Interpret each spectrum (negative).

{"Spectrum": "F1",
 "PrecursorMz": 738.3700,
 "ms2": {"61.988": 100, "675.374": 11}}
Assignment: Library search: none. Ranked ion formulas (unconfirmed): C30H61NO17P- 0.30. CE 27.5.

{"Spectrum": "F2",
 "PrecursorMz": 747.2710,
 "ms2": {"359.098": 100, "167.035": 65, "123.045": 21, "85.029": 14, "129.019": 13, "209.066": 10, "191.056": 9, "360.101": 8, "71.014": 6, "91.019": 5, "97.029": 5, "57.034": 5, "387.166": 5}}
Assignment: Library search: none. Formula: undetermined. Fragments with one fitting formula: 129.019 C5H5O4-, 123.045 C7H7O2-, 85.029 C4H5O2-, 71.014 C3H3O2-. CE 27.5.

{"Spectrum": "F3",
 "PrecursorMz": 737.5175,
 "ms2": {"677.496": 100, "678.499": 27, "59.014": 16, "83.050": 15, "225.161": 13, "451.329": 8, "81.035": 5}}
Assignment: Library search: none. Formula: undetermined. Neutral losses: C2H4O2 to 677.496. Fragments with one fitting formula: 83.050 C5H7O-, 59.014 C2H3O2-. CE 27.5.

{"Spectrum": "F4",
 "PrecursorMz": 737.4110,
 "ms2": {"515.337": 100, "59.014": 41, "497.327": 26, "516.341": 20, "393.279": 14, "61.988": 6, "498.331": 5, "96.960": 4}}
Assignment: Best ion formula, uncertain: C39H61O13-. CE 27.5.

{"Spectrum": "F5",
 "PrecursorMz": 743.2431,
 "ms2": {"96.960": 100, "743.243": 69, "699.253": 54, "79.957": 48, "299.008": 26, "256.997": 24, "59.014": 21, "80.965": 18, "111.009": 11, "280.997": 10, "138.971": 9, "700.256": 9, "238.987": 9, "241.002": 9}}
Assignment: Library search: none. Formula: undetermined. Neutral losses: CO2 to 699.253. Fragments with one fitting formula: 111.009 C5H3O3-, 59.014 C2H3O2-. CE 27.5.

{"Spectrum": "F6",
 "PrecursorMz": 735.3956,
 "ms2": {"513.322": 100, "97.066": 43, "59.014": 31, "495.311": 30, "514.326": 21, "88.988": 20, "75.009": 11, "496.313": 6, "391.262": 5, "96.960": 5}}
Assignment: Best ion formula, uncertain: C39H59O13-. (p = 0.68). CE 27.5.
Annotated peaks: 59.014: C2H3O2- | 75.009: C2H3O3- | 88.988: C2HO4- | 97.066: C6H9O- | 495.311: C31H43O5- | 513.322: C31H45O6-

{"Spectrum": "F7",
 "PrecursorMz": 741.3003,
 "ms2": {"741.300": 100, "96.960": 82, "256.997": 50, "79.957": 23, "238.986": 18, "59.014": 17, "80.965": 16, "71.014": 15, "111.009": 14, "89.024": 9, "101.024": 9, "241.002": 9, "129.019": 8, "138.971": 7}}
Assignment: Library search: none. Formula: undetermined. Fragments with one fitting formula: 129.019 C5H5O4-, 111.009 C5H3O3-, 101.024 C4H5O3-, 89.024 C3H5O3-, 71.014 C3H3O2-, 59.014 C2H3O2-. CE 27.5.

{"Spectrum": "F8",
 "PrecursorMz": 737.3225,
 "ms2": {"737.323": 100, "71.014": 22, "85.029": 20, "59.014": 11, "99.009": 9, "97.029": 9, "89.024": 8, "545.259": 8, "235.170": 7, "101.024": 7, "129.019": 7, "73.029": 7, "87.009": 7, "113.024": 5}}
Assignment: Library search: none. Ranked ion formulas (unconfirmed): C38H49N4O9S- 0.14. Fragments with one fitting formula: 129.019 C5H5O4-, 113.024 C5H5O3-, 101.024 C4H5O3-, 99.009 C4H3O3-, 97.029 C5H5O2-, 89.024 C3H5O3-, 87.009 C3H3O3-, 85.029 C4H5O2-, 73.029 C3H5O2-, 71.014 C3H3O2-, 59.014 C2H3O2-. Possible markers: 113.024 (hexuronic acid or hexose fragment), 89.024 (lactate). CE 27.5.

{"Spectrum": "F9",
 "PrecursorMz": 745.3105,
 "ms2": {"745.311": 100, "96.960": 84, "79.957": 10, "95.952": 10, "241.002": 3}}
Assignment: Best ion formula, uncertain: C35H53O15S-. (p = 0.51). CE 27.5.
Annotated peaks: 96.960: HO4S- | 241.002: C6H9O8S- | 745.311: C35H53O15S- precursor

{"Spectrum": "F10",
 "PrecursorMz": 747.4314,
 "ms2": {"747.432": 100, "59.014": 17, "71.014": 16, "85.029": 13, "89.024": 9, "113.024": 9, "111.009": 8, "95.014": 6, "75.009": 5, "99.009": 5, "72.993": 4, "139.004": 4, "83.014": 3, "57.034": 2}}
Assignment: Likely formula C41H64O12 ([M-H]-, ion C41H63O12-). (p = 0.77). CE 27.5.
Annotated peaks: 57.034: C3H5O- | 59.014: C2H3O2- | 71.014: C3H3O2- | 72.993: C2HO3- | 75.009: C2H3O3- | 83.014: C4H3O2- | 85.029: C4H5O2- | 89.024: C3H5O3- | 95.014: C5H3O2- | 99.009: C4H3O3- | 111.009: C5H3O3- | 113.024: C5H5O3- | 747.432: C41H63O12- precursor

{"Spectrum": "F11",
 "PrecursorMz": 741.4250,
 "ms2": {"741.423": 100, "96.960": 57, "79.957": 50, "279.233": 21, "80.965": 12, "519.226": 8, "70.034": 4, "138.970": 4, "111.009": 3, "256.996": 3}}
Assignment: Best ion formula, uncertain: C39H65O11S-. (p = 0.57). CE 27.5.
Annotated peaks: 80.965: HO3S- | 96.960: HO4S- | 111.009: C5H3O3- | 138.970: C2H3O5S- | 279.233: C18H31O2- | 741.423: C39H65O11S- precursor

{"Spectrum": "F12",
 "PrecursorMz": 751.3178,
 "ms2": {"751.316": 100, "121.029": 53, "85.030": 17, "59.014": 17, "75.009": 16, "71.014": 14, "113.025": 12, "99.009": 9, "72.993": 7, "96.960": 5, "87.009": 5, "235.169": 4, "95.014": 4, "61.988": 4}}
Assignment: Best ion formula, uncertain: C37H51O16-. (p = 0.57). CE 27.5.
Annotated peaks: 59.014: C2H3O2- | 71.014: C3H3O2- | 72.993: C2HO3- | 75.009: C2H3O3- | 85.030: C4H5O2- | 87.009: C3H3O3- | 95.014: C5H3O2- | 99.009: C4H3O3- | 113.025: C5H5O3- | 121.029: C7H5O2- | 751.316: C37H51O16- precursor

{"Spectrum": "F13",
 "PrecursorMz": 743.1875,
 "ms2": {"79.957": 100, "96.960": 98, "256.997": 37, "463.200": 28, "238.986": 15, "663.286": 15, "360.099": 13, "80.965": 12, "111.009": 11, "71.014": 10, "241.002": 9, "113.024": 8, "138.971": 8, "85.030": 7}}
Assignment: Best ion formula, uncertain: C32H39O18S-. (p = 0.50). CE 27.5.
Annotated peaks: 71.014: C3H3O2- | 80.965: HO3S- | 85.030: C4H5O2- | 96.960: HO4S- | 111.009: C5H3O3- | 113.024: C5H5O3- | 138.971: C2H3O5S- | 238.986: C6H7O8S- | 241.002: C6H9O8S- | 256.997: C6H9O9S- | 360.099: C26H16S-•

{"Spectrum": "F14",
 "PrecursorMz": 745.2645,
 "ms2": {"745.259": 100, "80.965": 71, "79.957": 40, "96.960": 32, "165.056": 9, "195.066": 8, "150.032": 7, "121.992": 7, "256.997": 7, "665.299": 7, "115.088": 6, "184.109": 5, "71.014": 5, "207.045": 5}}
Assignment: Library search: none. Formula: undetermined. Fragments with one fitting formula: 115.088 C5H11N2O-, 71.014 C3H3O2-. CE 27.5.

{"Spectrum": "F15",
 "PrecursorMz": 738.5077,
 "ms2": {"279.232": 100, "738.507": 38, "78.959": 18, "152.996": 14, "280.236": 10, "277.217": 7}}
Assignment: Composition C41H73NO8P-; not identified further. CE 27.5.

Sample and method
Study organism: Bassia scoparia
Mass spectrometer: Q Exactive
Project: Reference metabolome of Bassia scoparia, several tissues, redundant spectra removed
